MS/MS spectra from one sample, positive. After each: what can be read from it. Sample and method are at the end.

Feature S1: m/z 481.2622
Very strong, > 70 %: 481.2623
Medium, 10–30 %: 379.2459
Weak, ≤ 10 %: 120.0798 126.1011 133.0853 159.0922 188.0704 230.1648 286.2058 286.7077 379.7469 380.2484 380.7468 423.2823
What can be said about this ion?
Tentative composition C20H42NaO11+. Another ion of the same compound would help confirm this. tR 278 s.

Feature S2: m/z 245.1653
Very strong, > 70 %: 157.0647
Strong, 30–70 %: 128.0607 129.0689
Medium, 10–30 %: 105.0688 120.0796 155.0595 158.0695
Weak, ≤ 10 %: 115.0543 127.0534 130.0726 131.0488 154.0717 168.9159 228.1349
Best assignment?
Candidate ion formulas, none certain: C15H21N2O+ (score 0.58, explains 66%). If right, neutral C15H20N2O, [M+H]+. Under C15H21N2O+: main product ions: 228.1349 C15H18NO+, 157.0647 C11H9O+, 131.0488 C9H7O+, 129.0689 C10H9+, 127.0534 C10H7+, 120.0796 C8H10N+, 115.0543 C9H7+, 105.0688 C8H9+. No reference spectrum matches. tR 333 s.

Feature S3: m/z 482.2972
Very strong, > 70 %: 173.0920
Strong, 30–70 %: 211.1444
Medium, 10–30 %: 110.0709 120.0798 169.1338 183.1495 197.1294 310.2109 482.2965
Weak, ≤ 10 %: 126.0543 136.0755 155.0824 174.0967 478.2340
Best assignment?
Candidate ion formulas, none certain: C28H40N3O4+ (score 0.13, explains 86%). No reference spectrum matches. tR 258 s.

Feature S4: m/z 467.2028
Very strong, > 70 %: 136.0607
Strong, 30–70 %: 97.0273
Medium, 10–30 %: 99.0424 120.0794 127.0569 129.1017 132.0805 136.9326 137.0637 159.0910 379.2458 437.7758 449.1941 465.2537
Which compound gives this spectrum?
Mass differences fit H2O to 449.1941. Candidate ion formulas, none certain: C19H35N2O9S+ (score 0.21, explains 75%). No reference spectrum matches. tR 329 s.

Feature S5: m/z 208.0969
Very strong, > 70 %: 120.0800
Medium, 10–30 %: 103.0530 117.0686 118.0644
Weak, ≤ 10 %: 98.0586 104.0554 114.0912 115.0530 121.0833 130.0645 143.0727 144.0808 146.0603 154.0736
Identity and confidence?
[M+H]+ of C11H13NO3, probably N-acetylphenylalanine, CC(=O)NC(Cc1ccccc1)C(=O)O. Estimated probability 0.86. tR 279 s.
Ranked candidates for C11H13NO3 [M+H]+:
  N-acetylphenylalanine, CC(=O)NC(Cc1ccccc1)C(=O)O 0.86
  none of these 0.14
Fragment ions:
  98.0586 C5H8NO+
  103.0530 C8H7+
  115.0530 C9H7+ (loss of C2H7NO3)
  117.0686 C9H9+ (loss of C2H5NO3)
  118.0644 C8H8N+ (loss of C3H6O3)
  120.0800 C8H10N+ phenylalanine immonium
  146.0603 C9H8NO+ (loss of C2H6O2)

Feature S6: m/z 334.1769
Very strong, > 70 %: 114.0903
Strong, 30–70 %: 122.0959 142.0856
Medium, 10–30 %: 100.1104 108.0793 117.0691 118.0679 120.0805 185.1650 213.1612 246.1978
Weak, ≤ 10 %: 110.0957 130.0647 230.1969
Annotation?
Low-mass fragments fit 100.1104 C6H14N+. Candidate ion formulas, none certain: C15H29NO5P+ (score 0.26, explains 83%); C14H28N3O4S+ (score 0.10, explains 91%). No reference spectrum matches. tR 310 s.

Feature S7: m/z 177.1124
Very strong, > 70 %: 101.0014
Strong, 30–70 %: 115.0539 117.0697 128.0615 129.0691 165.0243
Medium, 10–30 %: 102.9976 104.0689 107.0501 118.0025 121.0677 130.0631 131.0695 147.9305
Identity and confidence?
Mass differences fit C2H6O to 131.0695. Formula: undetermined. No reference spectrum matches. tR 415 s.

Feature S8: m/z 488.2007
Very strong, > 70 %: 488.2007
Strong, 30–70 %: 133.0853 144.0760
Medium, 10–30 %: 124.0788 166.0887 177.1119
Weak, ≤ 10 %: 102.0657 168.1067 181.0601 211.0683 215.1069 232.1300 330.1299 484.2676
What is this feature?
Likely formula C22H31N3O8 ([M+Na]+, ion C22H31N3NaO8+). Another ion of the same compound would help confirm this. Estimated probability 0.82. tR 386 s.
Fragment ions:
  102.0657 C3H8N3O+
  133.0853 C6H13O3+
  215.1069 C14H15O2+
  488.2007 precursor

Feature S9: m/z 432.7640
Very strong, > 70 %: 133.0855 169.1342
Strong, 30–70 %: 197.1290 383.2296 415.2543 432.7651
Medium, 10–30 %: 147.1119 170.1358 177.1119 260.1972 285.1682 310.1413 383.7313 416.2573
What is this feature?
Formula: undetermined. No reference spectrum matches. tR 269 s.

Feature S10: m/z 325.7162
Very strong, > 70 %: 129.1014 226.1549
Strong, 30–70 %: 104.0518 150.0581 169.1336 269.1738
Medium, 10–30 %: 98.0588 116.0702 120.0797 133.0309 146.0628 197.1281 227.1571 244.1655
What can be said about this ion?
Low-mass fragments fit 116.0702 C5H10NO2+. Formula: undetermined. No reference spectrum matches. tR 260 s.

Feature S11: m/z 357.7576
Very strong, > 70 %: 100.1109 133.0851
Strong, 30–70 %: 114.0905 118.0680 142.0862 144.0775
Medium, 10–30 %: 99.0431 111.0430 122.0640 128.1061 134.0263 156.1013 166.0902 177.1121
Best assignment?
Low-mass fragments fit 100.1109 C6H14N+. Formula: undetermined. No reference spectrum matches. tR 316 s.

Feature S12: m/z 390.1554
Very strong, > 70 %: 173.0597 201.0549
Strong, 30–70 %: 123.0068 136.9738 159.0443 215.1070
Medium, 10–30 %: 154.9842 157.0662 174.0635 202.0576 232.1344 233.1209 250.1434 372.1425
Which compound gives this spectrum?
Tentative composition C20H24NO7+. Estimated probability 0.50. tR 450 s.
Fragment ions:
  159.0443 C10H7O2+
  173.0597 C11H9O2+
  201.0549 C12H9O3+
  215.1070 C14H15O2+
  232.1344 C14H18NO2+
  250.1434 C14H20NO3+
  372.1425 C20H22NO6+ (loss of H2O)

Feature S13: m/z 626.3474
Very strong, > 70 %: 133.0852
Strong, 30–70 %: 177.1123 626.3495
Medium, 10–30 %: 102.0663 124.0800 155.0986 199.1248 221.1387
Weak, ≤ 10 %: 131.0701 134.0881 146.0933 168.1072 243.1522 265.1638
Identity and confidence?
Tentative composition C30H53NNaO11+. Another ion of the same compound would help confirm this. Estimated probability 0.81. tR 375 s.
Fragment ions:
  131.0701 C6H11O3+
  133.0852 C6H13O3+
  146.0933 C8H13NNa+
  221.1387 C10H21O5+
  265.1638 C12H25O6+
  626.3495 precursor

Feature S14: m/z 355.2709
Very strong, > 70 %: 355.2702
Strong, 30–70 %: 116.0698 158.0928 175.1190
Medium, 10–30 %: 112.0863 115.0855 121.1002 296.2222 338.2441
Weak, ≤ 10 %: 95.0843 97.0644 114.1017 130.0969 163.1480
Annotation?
Likely formula C18H34N4O3 ([M+H]+, ion C18H35N4O3+). This scan alone may not settle the call. Estimated probability 0.74. tR 453 s.
Fragment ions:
  95.0843 C7H11+
  97.0644 C6H9O+
  112.0863 C5H10N3+
  114.1017 C5H12N3+
  115.0855 C5H11N2O+
  116.0698 C5H10NO2+
  121.1002 C9H13+
  130.0969 C5H12N3O+
  163.1480 C12H19+
  175.1190 C6H15N4O2+
  296.2222 C17H30NO3+ (loss of CH5N3)
  338.2441 C18H32N3O3+ (loss of NH3)
  355.2702 precursor

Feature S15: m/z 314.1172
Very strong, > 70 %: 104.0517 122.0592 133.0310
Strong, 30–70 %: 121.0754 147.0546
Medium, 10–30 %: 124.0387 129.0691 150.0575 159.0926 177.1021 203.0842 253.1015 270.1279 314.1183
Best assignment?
Mass differences fit CO2 to 270.1279. Formula: undetermined. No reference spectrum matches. tR 251 s.

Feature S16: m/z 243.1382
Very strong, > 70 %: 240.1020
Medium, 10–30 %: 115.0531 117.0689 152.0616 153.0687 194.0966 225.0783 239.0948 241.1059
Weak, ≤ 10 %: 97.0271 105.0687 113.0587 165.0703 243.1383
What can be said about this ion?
Tentative composition C16H19O2+. This scan alone may not settle the call. Some main peaks are unassigned, so the spectrum may be mixed. tR 469 s.

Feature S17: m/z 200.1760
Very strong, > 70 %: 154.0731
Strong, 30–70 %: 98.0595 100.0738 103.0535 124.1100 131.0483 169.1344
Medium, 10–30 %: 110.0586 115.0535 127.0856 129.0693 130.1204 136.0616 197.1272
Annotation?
Mass differences fit CH5N to 169.1344. Low-mass fragments fit 169.1344 C9H17N2O+. Formula: undetermined. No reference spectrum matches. tR 256 s.

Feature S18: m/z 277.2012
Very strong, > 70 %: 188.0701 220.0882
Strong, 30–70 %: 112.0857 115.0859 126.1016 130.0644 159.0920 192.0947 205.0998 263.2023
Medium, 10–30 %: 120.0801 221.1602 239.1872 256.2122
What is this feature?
Low-mass fragments fit 115.0859 C5H11N2O+. Formula: undetermined. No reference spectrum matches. tR 286 s.

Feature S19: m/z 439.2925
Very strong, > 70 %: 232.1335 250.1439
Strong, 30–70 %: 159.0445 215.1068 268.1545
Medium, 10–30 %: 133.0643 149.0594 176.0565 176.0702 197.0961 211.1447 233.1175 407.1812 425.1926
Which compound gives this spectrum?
Tentative composition C22H39N4O5+. Estimated probability 0.59. tR 311 s.
Fragment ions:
  133.0643 C9H9O+
  149.0594 C9H9O2+
  159.0445 C10H7O2+
  176.0702 C10H10NO2+
  197.0961 C14H13O+
  215.1068 C14H15O2+
  232.1335 C14H18NO2+
  233.1175 C14H17O3+
  250.1439 C14H20NO3+
  268.1545 C14H22NO4+

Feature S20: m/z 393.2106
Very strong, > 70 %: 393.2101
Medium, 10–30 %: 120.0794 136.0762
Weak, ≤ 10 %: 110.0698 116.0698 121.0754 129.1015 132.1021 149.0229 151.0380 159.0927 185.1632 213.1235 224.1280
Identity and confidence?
Low-mass fragments fit 116.0698 C5H10NO2+. Formula: undetermined. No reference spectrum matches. tR 256 s.

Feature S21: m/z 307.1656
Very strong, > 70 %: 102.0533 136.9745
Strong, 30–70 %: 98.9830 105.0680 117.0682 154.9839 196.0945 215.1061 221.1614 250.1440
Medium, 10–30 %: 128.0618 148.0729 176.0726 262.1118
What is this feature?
Low-mass fragments fit 102.0533 C4H8NO2+. Formula: undetermined. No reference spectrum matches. tR 351 s.

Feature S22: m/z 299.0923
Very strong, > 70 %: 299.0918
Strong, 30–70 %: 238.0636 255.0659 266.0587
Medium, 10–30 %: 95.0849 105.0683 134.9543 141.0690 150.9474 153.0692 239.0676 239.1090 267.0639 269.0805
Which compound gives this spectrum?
Tentative composition C17H15O5+. Estimated probability 0.54. tR 451 s.
Fragment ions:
  105.0683 C8H9+
  141.0690 C11H9+
  153.0692 C12H9+
  255.0659 C15H11O4+ (loss of C2H4O)
  267.0639 C16H11O4+ (loss of CH4O)
  269.0805 C16H13O4+ (loss of CH2O)
  299.0918 precursor

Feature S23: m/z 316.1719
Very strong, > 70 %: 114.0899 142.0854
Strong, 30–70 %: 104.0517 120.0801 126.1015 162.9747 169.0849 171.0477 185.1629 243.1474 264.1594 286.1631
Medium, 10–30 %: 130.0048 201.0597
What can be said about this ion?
Mass differences fit CH2O to 286.1631. Candidate ion formulas, none certain: C15H26NO6+ (score 0.40, explains 67%). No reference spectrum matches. tR 275 s.

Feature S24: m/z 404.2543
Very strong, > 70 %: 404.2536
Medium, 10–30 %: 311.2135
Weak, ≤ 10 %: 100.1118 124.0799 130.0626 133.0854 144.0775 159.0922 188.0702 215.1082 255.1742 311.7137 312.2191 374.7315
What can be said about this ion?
Low-mass fragments fit 100.1118 C6H14N+. Formula: undetermined. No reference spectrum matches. tR 367 s.

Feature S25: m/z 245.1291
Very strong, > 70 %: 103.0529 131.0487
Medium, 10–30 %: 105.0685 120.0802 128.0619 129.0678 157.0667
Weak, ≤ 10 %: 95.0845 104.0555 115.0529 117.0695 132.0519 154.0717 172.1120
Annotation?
Tentative composition C14H17N2O2+. This scan alone may not settle the call. Estimated probability 0.66. tR 323 s.
Fragment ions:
  95.0845 C7H11+
  103.0529 C8H7+
  105.0685 C8H9+
  115.0529 C9H7+
  117.0695 C9H9+
  120.0802 C8H10N+
  129.0678 C10H9+
  131.0487 C9H7O+
  172.1120 C12H14N+ (loss of C2H3NO2)

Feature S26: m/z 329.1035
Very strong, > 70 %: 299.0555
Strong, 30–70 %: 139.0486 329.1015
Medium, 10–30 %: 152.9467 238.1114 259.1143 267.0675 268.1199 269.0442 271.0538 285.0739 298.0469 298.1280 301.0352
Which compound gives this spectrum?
Tentative composition C18H17O6+. This scan alone may not settle the call. tR 466 s.

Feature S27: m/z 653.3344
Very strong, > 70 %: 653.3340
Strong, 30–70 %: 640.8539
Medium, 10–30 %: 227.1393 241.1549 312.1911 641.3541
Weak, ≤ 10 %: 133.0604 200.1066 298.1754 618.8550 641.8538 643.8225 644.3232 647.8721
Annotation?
Formula: undetermined. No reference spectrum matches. tR 305 s.

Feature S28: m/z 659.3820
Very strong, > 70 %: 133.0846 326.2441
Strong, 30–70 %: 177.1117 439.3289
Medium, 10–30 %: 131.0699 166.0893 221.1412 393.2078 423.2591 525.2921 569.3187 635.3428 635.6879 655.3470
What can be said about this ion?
Tentative composition C32H51N8O7+. This spectrum alone may not be enough to confirm it. Estimated probability 0.58. tR 383 s.
Ranked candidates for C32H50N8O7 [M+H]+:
  CC(C)CC(NC(=O)C(Cc1cnc[nH]1)NC(=O)C(N)C(C)C)C(=O)N1CCCC1C(=O)N1CCCC1C(=O)N1CCCC1C(=O)O 0.18
  CCC(C)C(NC(=O)C(Cc1cnc[nH]1)NC(=O)C(N)C(C)C)C(=O)N1CCCC1C(=O)N1CCCC1C(=O)N1CCCC1C(=O)O (in silico) 0.03
  none of these 0.79
Fragment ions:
  131.0699 C6H11O3+
  569.3187 C28H41N8O5+ (loss of C4H10O2)

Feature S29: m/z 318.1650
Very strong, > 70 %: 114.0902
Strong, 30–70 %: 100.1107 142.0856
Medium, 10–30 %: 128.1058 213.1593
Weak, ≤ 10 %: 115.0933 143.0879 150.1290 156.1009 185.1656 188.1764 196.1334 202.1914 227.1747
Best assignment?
Low-mass fragments fit 100.1107 C6H14N+. Candidate ion formulas, none certain: C13H24N3O6+ (score 0.09, explains 75%). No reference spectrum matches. tR 306 s.

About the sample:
Species: Photorhabdus or Xenorhabdus
MS platform: impact
Preparation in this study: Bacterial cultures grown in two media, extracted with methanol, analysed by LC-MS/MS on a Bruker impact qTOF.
Material: bacterial culture extract
Method: Bruker impact qTOF LC-MS/MS
Extract: methanol
Title: PhotoXeno Thai screen
Accession: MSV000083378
